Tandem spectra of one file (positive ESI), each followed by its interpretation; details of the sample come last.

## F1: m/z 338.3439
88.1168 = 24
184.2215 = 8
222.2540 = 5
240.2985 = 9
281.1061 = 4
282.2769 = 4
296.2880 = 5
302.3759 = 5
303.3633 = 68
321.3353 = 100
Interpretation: Ion formula probably C22H44NO+. This scan alone may not settle the call. Much of the strong signal is not assigned to this ion. Retention time: 11.4 min.

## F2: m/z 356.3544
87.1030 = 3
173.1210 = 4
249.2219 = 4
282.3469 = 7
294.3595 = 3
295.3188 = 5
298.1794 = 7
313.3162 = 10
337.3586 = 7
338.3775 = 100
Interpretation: Ion formula probably C22H46NO2+. Much of the strong signal is not assigned to this ion. Retention time: 11.4 min.

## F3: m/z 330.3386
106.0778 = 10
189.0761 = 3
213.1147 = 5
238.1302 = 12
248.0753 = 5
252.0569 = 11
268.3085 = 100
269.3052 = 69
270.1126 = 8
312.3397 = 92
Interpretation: Ion formula probably C20H44NO2+. This scan alone may not settle the call. Much of the strong signal is not assigned to this ion. Retention time: 11.4 min.

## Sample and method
Species: Homo sapiens
Mass spectrometer: LTQ Orbitrap Velos
Preparation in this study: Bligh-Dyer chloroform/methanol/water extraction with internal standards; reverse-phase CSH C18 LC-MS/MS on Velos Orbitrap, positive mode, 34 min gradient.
This injection: time: 48 h; strain: HEK293T; treatment: viral protein NSP12 plasmid; material: cells
Dataset: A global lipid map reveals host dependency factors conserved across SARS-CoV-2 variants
